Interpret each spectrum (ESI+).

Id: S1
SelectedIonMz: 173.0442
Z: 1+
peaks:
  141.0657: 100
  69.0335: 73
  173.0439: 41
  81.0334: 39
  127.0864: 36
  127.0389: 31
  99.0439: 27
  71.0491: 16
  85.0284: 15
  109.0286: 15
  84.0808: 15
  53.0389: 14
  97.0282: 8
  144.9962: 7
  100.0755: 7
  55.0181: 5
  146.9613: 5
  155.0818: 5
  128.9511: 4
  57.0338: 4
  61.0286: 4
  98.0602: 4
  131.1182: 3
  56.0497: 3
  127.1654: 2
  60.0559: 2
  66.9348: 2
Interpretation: Mass differences fit CH2O2 to 127.0389, CH2O2 + H2O to 109.0286, C2H2O3 to 99.0439. Low-mass fragments fit 127.0389 C6H7O3+, 109.0286 C6H5O2+, 99.0439 C5H7O2+, 97.0282 C5H5O2+, 85.0284 C4H5O2+, 81.0334 C5H5O+, 71.0491 C4H7O+, 69.0335 C4H5O+, 55.0181 C3H3O+, 53.0389 C4H5+. Formula: undetermined. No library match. RT 1.9 min.

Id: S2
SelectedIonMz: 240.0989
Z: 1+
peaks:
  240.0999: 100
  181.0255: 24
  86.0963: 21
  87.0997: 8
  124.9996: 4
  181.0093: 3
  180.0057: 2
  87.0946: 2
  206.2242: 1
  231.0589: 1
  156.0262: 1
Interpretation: The ion is C8H19NO5P+. Estimated probability 1.00. RT 1.9 min.
Assigned peaks: m/z 86.0963 C5H12N+; m/z 124.9996 C2H6O4P+; m/z 181.0255 C5H10O5P+ (loss of C3H9N); m/z 240.0999 C8H19NO5P+ precursor
Candidates, with the chance of each: 0.30 Glycero-3-phosphocholine, C[N+](C)(C)CCOP(=O)([O-])OCC(O)CO as [M+H-H2O]+; 0.21 C[N+](C)(C)CCOP(=O)(O)OCCC=O as [M]+; 0.06 C[N+](C)(C)CCOP(=O)([O-])OCC1CO1 as [M+H]+; 0.06 2-oxopropyl 2-(trimethylazaniumyl)ethyl phosphate, CC(=O)COP(=O)([O-])OCC[N+](C)(C)C as [M]+; 0.37 something else

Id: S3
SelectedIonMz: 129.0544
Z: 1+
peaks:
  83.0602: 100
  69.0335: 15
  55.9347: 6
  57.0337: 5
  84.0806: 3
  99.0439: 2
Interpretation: The ion is C6H9O3+. A better scan would help confirm this. Much of the strong signal is not assigned to this ion. RT 1.9 min.

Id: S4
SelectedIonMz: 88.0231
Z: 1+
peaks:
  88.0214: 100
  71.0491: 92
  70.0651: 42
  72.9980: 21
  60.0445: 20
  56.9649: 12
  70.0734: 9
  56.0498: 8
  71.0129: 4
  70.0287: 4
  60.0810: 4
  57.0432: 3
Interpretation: Low-mass fragments fit 56.0498 C3H6N+. Formula: undetermined. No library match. RT 1.9 min.

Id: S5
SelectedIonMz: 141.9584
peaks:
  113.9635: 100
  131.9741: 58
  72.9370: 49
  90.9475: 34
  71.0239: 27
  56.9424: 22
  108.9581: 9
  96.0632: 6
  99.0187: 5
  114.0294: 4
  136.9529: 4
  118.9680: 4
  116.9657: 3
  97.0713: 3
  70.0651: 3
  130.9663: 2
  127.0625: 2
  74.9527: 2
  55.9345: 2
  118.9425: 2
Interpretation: Likely inorganic or metal-containing ion. Estimated probability 0.80. RT 1.9 min.

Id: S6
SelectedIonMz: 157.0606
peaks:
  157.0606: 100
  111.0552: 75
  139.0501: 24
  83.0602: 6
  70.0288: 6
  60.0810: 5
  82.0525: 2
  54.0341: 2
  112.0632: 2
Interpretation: [M+H]+ of C6H8N2O3, probably O=C(O)C(O)Cc1c[nH]cn1. Estimated probability 0.74. RT 1.9 min.
Assigned peaks: m/z 70.0288 C3H4NO+ (loss of C3H5NO2); m/z 83.0602 C4H7N2+ (loss of C2H2O3); m/z 111.0552 C5H7N2O+ (loss of CH2O2); m/z 139.0501 C6H7N2O2+ (loss of H2O); m/z 157.0606 C6H9N2O3+ precursor
Candidates for C6H8N2O3 [M+H]+, with the chance of each: 0.74 O=C(O)C(O)Cc1c[nH]cn1; 0.26 something else

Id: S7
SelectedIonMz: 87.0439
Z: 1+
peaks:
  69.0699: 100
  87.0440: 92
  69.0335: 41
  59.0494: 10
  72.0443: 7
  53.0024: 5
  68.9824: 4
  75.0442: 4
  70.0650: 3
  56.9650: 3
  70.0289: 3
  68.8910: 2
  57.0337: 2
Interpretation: The ion is C4H7O2+. A better scan would help confirm this. RT 1.9 min.

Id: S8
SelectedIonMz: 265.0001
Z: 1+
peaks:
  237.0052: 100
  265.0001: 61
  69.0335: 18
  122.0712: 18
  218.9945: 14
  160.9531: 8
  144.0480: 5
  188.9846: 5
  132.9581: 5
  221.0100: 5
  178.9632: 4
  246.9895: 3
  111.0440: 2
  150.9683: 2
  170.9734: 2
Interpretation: Likely iron adduct ion: FeC7H13O7+. Estimated probability 0.70. RT 1.9 min.

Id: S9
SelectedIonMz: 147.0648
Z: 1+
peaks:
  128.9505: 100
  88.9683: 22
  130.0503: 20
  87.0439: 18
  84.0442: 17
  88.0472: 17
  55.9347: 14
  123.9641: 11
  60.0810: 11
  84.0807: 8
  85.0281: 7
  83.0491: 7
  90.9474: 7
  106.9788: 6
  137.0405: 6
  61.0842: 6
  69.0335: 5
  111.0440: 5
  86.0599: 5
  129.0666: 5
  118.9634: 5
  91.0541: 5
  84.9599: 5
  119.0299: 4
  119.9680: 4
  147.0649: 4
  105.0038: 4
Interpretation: Tentative composition C6H11O4+. RT 1.9 min.

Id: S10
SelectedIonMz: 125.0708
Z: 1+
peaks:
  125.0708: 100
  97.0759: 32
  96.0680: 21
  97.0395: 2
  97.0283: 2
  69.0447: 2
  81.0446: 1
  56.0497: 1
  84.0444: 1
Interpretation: Ion C6H9N2O+, likely [M+H]+ of C6H8N2O; structure open. Estimated probability 0.85. RT 1.9 min.
Assigned peaks: m/z 69.0447 C3H5N2+ (loss of C3H4O); m/z 97.0395 C4H5N2O+ (loss of C2H4); m/z 97.0759 C5H9N2+ (loss of CO); m/z 125.0708 C6H9N2O+ precursor
Candidates for C6H8N2O [M+H]+, with the chance of each: 0.07 2-(3-methylimidazol-4-yl)acetaldehyde, Cn1cncc1CC=O; 0.03 Cn1cnc(CC=O)c1; 0.90 something else

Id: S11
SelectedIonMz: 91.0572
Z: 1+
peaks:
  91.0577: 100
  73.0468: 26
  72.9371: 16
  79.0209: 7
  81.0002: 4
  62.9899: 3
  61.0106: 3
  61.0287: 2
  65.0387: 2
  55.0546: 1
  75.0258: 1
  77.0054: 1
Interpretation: Mass differences fit H2O to 73.0468. Formula: undetermined. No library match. RT 1.9 min.

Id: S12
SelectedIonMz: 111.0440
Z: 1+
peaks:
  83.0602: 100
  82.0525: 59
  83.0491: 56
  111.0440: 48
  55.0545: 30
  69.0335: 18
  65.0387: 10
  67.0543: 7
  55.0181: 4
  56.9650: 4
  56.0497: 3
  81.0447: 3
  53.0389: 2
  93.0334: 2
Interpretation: Tentative composition C6H7O2+. RT 1.9 min.

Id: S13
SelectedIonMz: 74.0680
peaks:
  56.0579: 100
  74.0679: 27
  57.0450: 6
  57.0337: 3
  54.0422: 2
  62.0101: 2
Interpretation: The ion is C4H9O+. What was isolated is the M+1 isotope of that ion. RT 1.9 min.

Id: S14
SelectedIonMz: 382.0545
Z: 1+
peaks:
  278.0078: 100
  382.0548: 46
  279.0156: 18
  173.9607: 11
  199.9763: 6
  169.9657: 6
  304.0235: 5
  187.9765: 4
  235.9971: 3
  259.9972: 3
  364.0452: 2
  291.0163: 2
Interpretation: Formula candidates: C11H16N3O10S+ (score 0.40, explains 90%). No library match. RT 1.9 min.

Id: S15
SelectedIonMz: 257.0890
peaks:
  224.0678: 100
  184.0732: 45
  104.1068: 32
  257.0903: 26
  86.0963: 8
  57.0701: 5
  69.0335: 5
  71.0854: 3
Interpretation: Low-mass fragments fit 104.1068 C5H14NO+, 86.0963 C5H12N+, 69.0335 C4H5O+, 57.0701 C4H9+. Formula candidates: C7H18N2O6P+ (score 0.24, explains 97%); C12H14N2NaO3+ (score 0.12, explains 97%). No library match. RT 1.9 min.

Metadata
Sample origin: Homo sapiens
Run details: material: plasma; method: LC-MS/MS positive, data-dependent MS2 setting IE0
Dataset: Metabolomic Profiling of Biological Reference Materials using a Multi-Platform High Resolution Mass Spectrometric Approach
Tags: Metabolomics, Biofluid
